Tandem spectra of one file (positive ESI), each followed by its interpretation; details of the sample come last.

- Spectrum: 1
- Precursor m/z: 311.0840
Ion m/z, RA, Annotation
69.0706, 284, C5H9+
81.0705, 303, C6H9+
91.0548, 265, C7H7+
93.0704, 280, C7H9+
95.0858, 395, C7H11+
97.0654, 280, C6H9O+
99.0447, 266, C5H7O2+
105.0703, 287, C8H9+
107.0858, 322, C8H11+
109.1015, 304, C8H13+
125.0601, 278, C7H9O2+ (C5H6N4O2S lost)
125.0964, 336, C8H13O+ (C4H2N4O3S lost)
211.0759, 999, 
293.1747, 346, 
Annotation: Tentative composition C12H15N4O4S+. This scan alone may not settle the call. Eluted at 2.5 min.

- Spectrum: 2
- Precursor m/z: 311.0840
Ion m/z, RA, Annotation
69.0341, 198, C4H5O+
81.0705, 247, C6H9+
93.0705, 196, C7H9+
95.0860, 356, C7H11+
97.0651, 192, C6H9O+
99.0446, 224, C5H7O2+
109.0652, 240, C7H9O+
109.1018, 233, C8H13+
123.0807, 249, C8H11O+ (C4H4N4O3S lost)
125.0601, 183, C7H9O2+ (C5H6N4O2S lost)
125.0961, 364, C8H13O+ (C4H2N4O3S lost)
211.0755, 999, 
253.0861, 195, 
293.1748, 192, 
Annotation: Tentative composition C12H15N4O4S+. This scan alone may not settle the call. Eluted at 2.5 min.

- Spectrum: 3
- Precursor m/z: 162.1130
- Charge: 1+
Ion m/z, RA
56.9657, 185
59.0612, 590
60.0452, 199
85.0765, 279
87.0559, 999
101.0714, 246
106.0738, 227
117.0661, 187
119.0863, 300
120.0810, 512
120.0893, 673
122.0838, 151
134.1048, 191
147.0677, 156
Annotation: Tentative composition C7H16NO3+. Some main peaks are unassigned, so the spectrum may be mixed. Eluted at 2.5 min.

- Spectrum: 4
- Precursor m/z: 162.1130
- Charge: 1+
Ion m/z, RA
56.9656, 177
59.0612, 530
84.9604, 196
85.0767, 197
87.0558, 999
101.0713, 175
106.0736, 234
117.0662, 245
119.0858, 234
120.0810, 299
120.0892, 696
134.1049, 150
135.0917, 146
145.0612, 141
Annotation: Tentative composition C7H16NO3+. Some main peaks are unassigned, so the spectrum may be mixed. Eluted at 2.6 min.

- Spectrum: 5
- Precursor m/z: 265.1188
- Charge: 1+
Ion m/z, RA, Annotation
71.0498, 483, C4H7O+ (C9H10N2O3 lost)
81.0705, 631, C6H9+ (C7H8N2O4 lost)
84.0450, 646, C4H6NO+ (C9H11NO3 lost)
91.0549, 705, C7H7+ benzyl/tropylium
93.0704, 681, C7H9+ (*Cc1ccccc1)
95.0497, 588, C6H7O+ (C7H10N2O3 lost)
99.0445, 950, C5H7O2+ (C8H10N2O2 lost)
109.0653, 512, C7H9O+ (C6H8N2O3 lost)
119.0862, 505, C9H11+ (C4H6N2O4 lost)
121.0651, 497, C8H9O+ (*C(=O)Cc1ccccc1)
130.0501, 999, C5H8NO3+ (*C(CCC(N)=O)C(=O)O)
205.1225, 532, 
207.1011, 526, C12H15O3+ (CH2N2O lost)
247.1327, 841, 
Annotation: Likely Phenylacetylglutamine, NC(=O)CCC(NC(=O)Cc1ccccc1)C(=O)O (C13H16N2O4, [M+H]+). This scan alone may not settle the call. Eluted at 2.5 min.
Chance of each structure for C13H16N2O4 [M+H]+: Phenylacetylglutamine, NC(=O)CCC(NC(=O)Cc1ccccc1)C(=O)O: 74% | NC(=O)CCC(NC(=O)C=CC1C=CC=C1)C(=O)O (in silico): 3% | something else: 23%

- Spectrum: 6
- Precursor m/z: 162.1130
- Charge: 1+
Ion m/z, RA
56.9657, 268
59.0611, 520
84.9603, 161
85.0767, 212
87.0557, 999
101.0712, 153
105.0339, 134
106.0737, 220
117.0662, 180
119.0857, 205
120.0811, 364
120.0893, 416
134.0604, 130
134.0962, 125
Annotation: Tentative composition C7H16NO3+. Some main peaks are unassigned, so the spectrum may be mixed. Eluted at 2.6 min.

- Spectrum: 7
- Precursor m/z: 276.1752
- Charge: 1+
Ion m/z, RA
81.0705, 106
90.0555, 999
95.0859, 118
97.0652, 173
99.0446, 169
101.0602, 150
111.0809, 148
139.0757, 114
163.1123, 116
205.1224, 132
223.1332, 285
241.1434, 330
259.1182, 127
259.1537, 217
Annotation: Small ions: 99.0446 C5H7O2+, 95.0859 C7H11+, 90.0555 C3H8NO2+, 81.0705 C6H9+. Formula: undetermined. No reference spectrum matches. Eluted at 2.5 min.

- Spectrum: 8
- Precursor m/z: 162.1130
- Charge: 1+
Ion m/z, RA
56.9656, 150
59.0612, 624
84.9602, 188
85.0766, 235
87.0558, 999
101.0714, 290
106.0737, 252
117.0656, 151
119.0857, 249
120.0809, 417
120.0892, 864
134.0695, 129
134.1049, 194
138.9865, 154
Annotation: Tentative composition C7H16NO3+. Some main peaks are unassigned, so the spectrum may be mixed. Eluted at 2.5 min.

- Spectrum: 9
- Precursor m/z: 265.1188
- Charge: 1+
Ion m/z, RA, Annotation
81.0704, 490, C6H9+ (C7H8N2O4 lost)
91.0548, 546, C7H7+ (C6H10N2O4 lost)
93.0703, 636, C7H9+ (C6H8N2O4 lost)
95.0495, 661, C6H7O+ (C7H10N2O3 lost)
95.0860, 491, C7H11+ (C6H6N2O4 lost)
99.0446, 959, C5H7O2+ (C8H10N2O2 lost)
105.0705, 517, C8H9+ (C5H8N2O4 lost)
107.0859, 469, C8H11+ (C5H6N2O4 lost)
109.0653, 606, C7H9O+ (C6H8N2O3 lost)
119.0861, 494, C9H11+ (C4H6N2O4 lost)
130.0501, 781, C5H8NO3+ (C8H9NO lost)
135.0806, 523, C9H11O+ (C4H6N2O3 lost)
205.1225, 683, 
247.1323, 999, 
Annotation: The ion is C13H17N2O4+. Class: Carboxylic acids and derivatives. This scan alone may not settle the call. Eluted at 2.6 min.

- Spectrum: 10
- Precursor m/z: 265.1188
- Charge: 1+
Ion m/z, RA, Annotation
81.0705, 719, C6H9+ (C7H8N2O4 lost)
91.0549, 653, C7H7+ benzyl/tropylium
93.0704, 694, C7H9+ (*Cc1ccccc1)
95.0496, 568, C6H7O+ (C7H10N2O3 lost)
99.0445, 999, C5H7O2+ (C8H10N2O2 lost)
105.0704, 640, C8H9+ (C5H8N2O4 lost)
109.0651, 649, C7H9O+ (C6H8N2O3 lost)
119.0857, 591, C9H11+ (C4H6N2O4 lost)
121.0651, 540, C8H9O+ (*C(=O)Cc1ccccc1)
130.0501, 812, C5H8NO3+ (*C(CCC(N)=O)C(=O)O)
135.0805, 615, C9H11O+ (C4H6N2O3 lost)
159.1169, 538, C12H15+ (CH2N2O4 lost)
205.1233, 531, 
247.1326, 902, 
Annotation: Likely Phenylacetylglutamine, NC(=O)CCC(NC(=O)Cc1ccccc1)C(=O)O (C13H16N2O4, [M+H]+). This scan alone may not settle the call. Eluted at 2.5 min.
Chance of each structure for C13H16N2O4 [M+H]+: Phenylacetylglutamine, NC(=O)CCC(NC(=O)Cc1ccccc1)C(=O)O: 74% | something else: 26%

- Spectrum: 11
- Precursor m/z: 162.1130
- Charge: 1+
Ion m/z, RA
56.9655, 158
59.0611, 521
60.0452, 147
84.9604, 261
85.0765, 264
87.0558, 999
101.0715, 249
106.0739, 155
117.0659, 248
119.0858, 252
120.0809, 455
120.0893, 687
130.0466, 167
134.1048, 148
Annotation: Tentative composition C7H16NO3+. Some main peaks are unassigned, so the spectrum may be mixed. Eluted at 2.5 min.

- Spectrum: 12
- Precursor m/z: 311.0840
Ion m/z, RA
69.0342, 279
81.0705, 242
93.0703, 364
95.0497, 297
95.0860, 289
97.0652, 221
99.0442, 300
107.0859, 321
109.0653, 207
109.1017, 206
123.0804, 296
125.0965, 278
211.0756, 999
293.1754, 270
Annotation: Small ions: 109.1017 C8H13+, 107.0859 C8H11+, 95.0860 C7H11+, 93.0703 C7H9+, 81.0705 C6H9+, 69.0342 C4H5O+. Formula: undetermined. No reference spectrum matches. Eluted at 2.5 min.

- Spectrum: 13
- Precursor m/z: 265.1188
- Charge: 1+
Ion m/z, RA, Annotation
81.0706, 638, C6H9+ (C7H8N2O4 lost)
91.0548, 715, C7H7+ benzyl/tropylium
93.0703, 768, C7H9+ (*Cc1ccccc1)
95.0496, 705, C6H7O+ (C7H10N2O3 lost)
95.0860, 607, C7H11+ (C6H6N2O4 lost)
99.0446, 999, C5H7O2+ (C8H10N2O2 lost)
105.0703, 593, C8H9+ (C5H8N2O4 lost)
109.0654, 560, C7H9O+ (C6H8N2O3 lost)
119.0857, 651, C9H11+ (C4H6N2O4 lost)
130.0501, 668, C5H8NO3+ (*C(CCC(N)=O)C(=O)O)
131.0857, 543, C10H11+ (C3H6N2O4 lost)
145.1011, 582, C11H13+ (C2H4N2O4 lost)
187.1121, 557, 
247.1333, 886, 
Annotation: Likely Phenylacetylglutamine, NC(=O)CCC(NC(=O)Cc1ccccc1)C(=O)O (C13H16N2O4, [M+H]+). This scan alone may not settle the call. Eluted at 2.6 min.
Chance of each structure for C13H16N2O4 [M+H]+: Phenylacetylglutamine, NC(=O)CCC(NC(=O)Cc1ccccc1)C(=O)O: 74% | something else: 26%

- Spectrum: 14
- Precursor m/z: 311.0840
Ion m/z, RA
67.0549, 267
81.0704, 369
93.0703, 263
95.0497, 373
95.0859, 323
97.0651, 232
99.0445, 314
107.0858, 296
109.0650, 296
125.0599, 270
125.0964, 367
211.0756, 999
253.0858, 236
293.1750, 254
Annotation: Small ions: 107.0858 C8H11+, 95.0859 C7H11+, 95.0497 C6H7O+, 93.0703 C7H9+, 81.0704 C6H9+, 67.0549 C5H7+. Formula: undetermined. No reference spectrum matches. Eluted at 2.5 min.

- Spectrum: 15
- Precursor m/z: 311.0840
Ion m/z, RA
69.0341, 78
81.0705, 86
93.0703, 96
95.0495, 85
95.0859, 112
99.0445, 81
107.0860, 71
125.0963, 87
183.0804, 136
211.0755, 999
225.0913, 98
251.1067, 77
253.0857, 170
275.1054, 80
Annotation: Reads as metal adduct ion. Eluted at 2.6 min.

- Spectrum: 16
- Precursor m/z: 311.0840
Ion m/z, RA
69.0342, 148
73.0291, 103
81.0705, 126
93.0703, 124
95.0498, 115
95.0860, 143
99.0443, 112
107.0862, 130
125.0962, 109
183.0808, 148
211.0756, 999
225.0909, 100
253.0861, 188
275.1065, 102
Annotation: Reads as metal adduct ion. Eluted at 2.6 min.

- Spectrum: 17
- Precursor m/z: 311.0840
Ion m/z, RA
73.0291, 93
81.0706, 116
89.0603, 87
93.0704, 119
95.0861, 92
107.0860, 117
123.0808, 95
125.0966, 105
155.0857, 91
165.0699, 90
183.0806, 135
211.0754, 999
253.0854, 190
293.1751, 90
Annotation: Reads as metal adduct ion. Eluted at 2.6 min.

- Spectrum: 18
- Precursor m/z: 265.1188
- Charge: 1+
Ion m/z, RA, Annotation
81.0704, 515, C6H9+ (C7H8N2O4 lost)
91.0548, 626, C7H7+ benzyl/tropylium
93.0703, 720, C7H9+ (*Cc1ccccc1)
95.0496, 626, C6H7O+ (C7H10N2O3 lost)
95.0859, 627, C7H11+ (C6H6N2O4 lost)
99.0445, 999, C5H7O2+ (C8H10N2O2 lost)
105.0703, 576, C8H9+ (C5H8N2O4 lost)
109.0651, 696, C7H9O+ (C6H8N2O3 lost)
119.0856, 554, C9H11+ (C4H6N2O4 lost)
121.0652, 547, C8H9O+ (*C(=O)Cc1ccccc1)
130.0500, 605, C5H8NO3+ (*C(CCC(N)=O)C(=O)O)
135.0806, 501, C9H11O+ (C4H6N2O3 lost)
205.1227, 676, 
247.1325, 929, 
Annotation: Likely Phenylacetylglutamine, NC(=O)CCC(NC(=O)Cc1ccccc1)C(=O)O (C13H16N2O4, [M+H]+). Class: Carboxylic acids and derivatives. This scan alone may not settle the call. Eluted at 2.6 min.
Chance of each structure for C13H16N2O4 [M+H]+: Phenylacetylglutamine, NC(=O)CCC(NC(=O)Cc1ccccc1)C(=O)O: 74% | something else: 26%

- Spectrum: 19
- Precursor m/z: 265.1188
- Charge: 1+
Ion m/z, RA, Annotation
81.0705, 551, C6H9+ (C7H8N2O4 lost)
91.0547, 657, C7H7+ benzyl/tropylium
93.0704, 675, C7H9+ (*Cc1ccccc1)
95.0498, 503, C6H7O+ (C7H10N2O3 lost)
95.0860, 562, C7H11+ (C6H6N2O4 lost)
99.0444, 999, C5H7O2+ (C8H10N2O2 lost)
105.0705, 564, C8H9+ (C5H8N2O4 lost)
107.0861, 520, C8H11+ (C5H6N2O4 lost)
119.0858, 637, C9H11+ (C4H6N2O4 lost)
130.0502, 911, C5H8NO3+ (*C(CCC(N)=O)C(=O)O)
135.0806, 620, C9H11O+ (C4H6N2O3 lost)
187.1123, 474, 
205.1227, 638, 
247.1329, 937, 
Annotation: Likely Phenylacetylglutamine, NC(=O)CCC(NC(=O)Cc1ccccc1)C(=O)O (C13H16N2O4, [M+H]+). This scan alone may not settle the call. Eluted at 2.5 min.
Chance of each structure for C13H16N2O4 [M+H]+: Phenylacetylglutamine, NC(=O)CCC(NC(=O)Cc1ccccc1)C(=O)O: 74% | something else: 26%

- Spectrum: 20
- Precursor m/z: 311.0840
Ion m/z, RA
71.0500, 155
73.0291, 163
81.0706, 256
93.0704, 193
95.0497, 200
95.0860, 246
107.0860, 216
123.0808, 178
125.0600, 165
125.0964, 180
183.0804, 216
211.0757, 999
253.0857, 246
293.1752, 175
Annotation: Small ions: 107.0860 C8H11+, 95.0860 C7H11+, 93.0704 C7H9+, 81.0706 C6H9+, 73.0291 C3H5O2+, 71.0500 C4H7O+. Formula candidates: C18H16O3P+ (score 0.48, explains 95%); C19H16ClO2+ (score 0.14, explains 90%). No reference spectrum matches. Eluted at 2.5 min.

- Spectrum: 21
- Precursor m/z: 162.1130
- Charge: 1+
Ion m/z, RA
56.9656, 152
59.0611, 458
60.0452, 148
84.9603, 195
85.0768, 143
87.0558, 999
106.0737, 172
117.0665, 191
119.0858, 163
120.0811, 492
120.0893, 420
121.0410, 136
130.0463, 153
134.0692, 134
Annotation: Tentative composition C7H16NO3+. Some main peaks are unassigned, so the spectrum may be mixed. Eluted at 2.5 min.

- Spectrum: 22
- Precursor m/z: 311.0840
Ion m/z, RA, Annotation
69.0342, 297, C4H5O+
79.0550, 197, C6H7+
81.0706, 243, C6H9+
93.0706, 193, C7H9+
95.0498, 219, C6H7O+
95.0861, 319, C7H11+
99.0449, 216, C5H7O2+
107.0861, 312, C8H11+
109.0654, 265, C7H9O+
109.1020, 202, C8H13+
119.0863, 212, C9H11+ (C3H4N4O4S lost)
123.0811, 228, C8H11O+ (C4H4N4O3S lost)
125.0968, 263, C8H13O+ (C4H2N4O3S lost)
211.0756, 999, 
Annotation: Tentative composition C12H15N4O4S+. This scan alone may not settle the call. Eluted at 2.5 min.

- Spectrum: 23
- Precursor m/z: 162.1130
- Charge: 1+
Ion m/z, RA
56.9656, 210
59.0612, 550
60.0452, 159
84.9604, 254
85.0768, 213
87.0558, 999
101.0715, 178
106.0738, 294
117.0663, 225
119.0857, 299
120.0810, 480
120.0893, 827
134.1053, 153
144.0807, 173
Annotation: Tentative composition C7H16NO3+. Some main peaks are unassigned, so the spectrum may be mixed. Eluted at 2.5 min.

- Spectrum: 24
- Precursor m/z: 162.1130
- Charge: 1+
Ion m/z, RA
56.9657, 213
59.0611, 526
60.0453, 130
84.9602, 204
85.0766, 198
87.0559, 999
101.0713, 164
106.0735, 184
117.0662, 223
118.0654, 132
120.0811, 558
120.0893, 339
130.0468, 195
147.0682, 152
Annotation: Tentative composition C7H16NO3+. Some main peaks are unassigned, so the spectrum may be mixed. Eluted at 2.5 min.

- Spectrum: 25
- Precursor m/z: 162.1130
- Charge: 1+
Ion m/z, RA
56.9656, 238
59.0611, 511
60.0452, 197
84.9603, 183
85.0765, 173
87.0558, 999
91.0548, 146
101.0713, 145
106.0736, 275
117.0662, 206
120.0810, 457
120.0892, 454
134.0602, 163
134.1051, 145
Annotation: Tentative composition C7H16NO3+. Some main peaks are unassigned, so the spectrum may be mixed. Eluted at 2.6 min.

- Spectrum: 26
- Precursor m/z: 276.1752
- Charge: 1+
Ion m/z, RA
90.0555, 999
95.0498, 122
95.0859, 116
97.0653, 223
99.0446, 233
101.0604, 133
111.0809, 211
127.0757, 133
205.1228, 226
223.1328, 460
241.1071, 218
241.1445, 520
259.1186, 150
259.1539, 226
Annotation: Small ions: 101.0604 C5H9O2+, 99.0446 C5H7O2+, 95.0859 C7H11+, 90.0555 C3H8NO2+. Formula: undetermined. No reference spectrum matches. Eluted at 2.5 min.

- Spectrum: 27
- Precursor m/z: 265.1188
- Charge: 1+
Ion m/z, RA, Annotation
81.0705, 563, C6H9+ (C7H8N2O4 lost)
84.0450, 605, C4H6NO+ (C9H11NO3 lost)
91.0547, 557, C7H7+ benzyl/tropylium
93.0703, 691, C7H9+ (*Cc1ccccc1)
95.0495, 561, C6H7O+ (C7H10N2O3 lost)
99.0446, 866, C5H7O2+ (C8H10N2O2 lost)
109.0653, 493, C7H9O+ (C6H8N2O3 lost)
119.0860, 473, C9H11+ (C4H6N2O4 lost)
121.0653, 484, C8H9O+ (*C(=O)Cc1ccccc1)
130.0501, 999, C5H8NO3+ (*C(CCC(N)=O)C(=O)O)
135.0806, 510, C9H11O+ (C4H6N2O3 lost)
205.1226, 611, 
207.1021, 470, C12H15O3+ (CH2N2O lost)
247.1329, 782, 
Annotation: Likely Phenylacetylglutamine, NC(=O)CCC(NC(=O)Cc1ccccc1)C(=O)O (C13H16N2O4, [M+H]+). This scan alone may not settle the call. Eluted at 2.5 min.
Chance of each structure for C13H16N2O4 [M+H]+: Phenylacetylglutamine, NC(=O)CCC(NC(=O)Cc1ccccc1)C(=O)O: 72% | NC(=O)CCC(NC(=O)C=CC1C=CC=C1)C(=O)O (in silico): 3% | something else: 25%

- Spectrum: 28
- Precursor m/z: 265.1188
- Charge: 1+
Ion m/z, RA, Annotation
81.0704, 564, C6H9+ (C7H8N2O4 lost)
91.0548, 735, C7H7+ benzyl/tropylium
93.0705, 800, C7H9+ (*Cc1ccccc1)
95.0497, 568, C6H7O+ (C7H10N2O3 lost)
95.0860, 595, C7H11+ (C6H6N2O4 lost)
99.0445, 880, C5H7O2+ (C8H10N2O2 lost)
105.0704, 572, C8H9+ (C5H8N2O4 lost)
109.0653, 656, C7H9O+ (C6H8N2O3 lost)
119.0859, 580, C9H11+ (C4H6N2O4 lost)
130.0499, 999, C5H8NO3+ (*C(CCC(N)=O)C(=O)O)
135.0806, 555, C9H11O+ (C4H6N2O3 lost)
159.1164, 514, C12H15+ (CH2N2O4 lost)
205.1226, 605, 
247.1326, 928, 
Annotation: Likely Phenylacetylglutamine, NC(=O)CCC(NC(=O)Cc1ccccc1)C(=O)O (C13H16N2O4, [M+H]+). This scan alone may not settle the call. Eluted at 2.5 min.
Chance of each structure for C13H16N2O4 [M+H]+: Phenylacetylglutamine, NC(=O)CCC(NC(=O)Cc1ccccc1)C(=O)O: 72% | something else: 28%

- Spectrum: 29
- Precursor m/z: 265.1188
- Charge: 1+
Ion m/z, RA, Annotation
79.0549, 617, C6H7+ (*c1ccccc1)
81.0705, 658, C6H9+ (C7H8N2O4 lost)
84.0449, 545, C4H6NO+ (C9H11NO3 lost)
91.0546, 836, C7H7+ benzyl/tropylium
93.0704, 788, C7H9+ (*Cc1ccccc1)
95.0498, 605, C6H7O+ (C7H10N2O3 lost)
95.0860, 596, C7H11+ (C6H6N2O4 lost)
99.0446, 960, C5H7O2+ (C8H10N2O2 lost)
109.0652, 715, C7H9O+ (C6H8N2O3 lost)
119.0860, 652, C9H11+ (C4H6N2O4 lost)
123.0807, 668, C8H11O+ (C5H6N2O3 lost)
130.0502, 999, C5H8NO3+ (*C(CCC(N)=O)C(=O)O)
205.1222, 547, 
247.1322, 855, 
Annotation: Likely Phenylacetylglutamine, NC(=O)CCC(NC(=O)Cc1ccccc1)C(=O)O (C13H16N2O4, [M+H]+). This scan alone may not settle the call. Eluted at 2.5 min.
Chance of each structure for C13H16N2O4 [M+H]+: Phenylacetylglutamine, NC(=O)CCC(NC(=O)Cc1ccccc1)C(=O)O: 72% | something else: 28%

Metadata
Source given for the study: chemicals
MS platform: Q Exactive Plus
Run details: material: phenylacetyl L-glutamine; dose: 50 uM; time: 45 min; setting: Floor surface
Title: Swabbing Project Massive Documents data
Tags: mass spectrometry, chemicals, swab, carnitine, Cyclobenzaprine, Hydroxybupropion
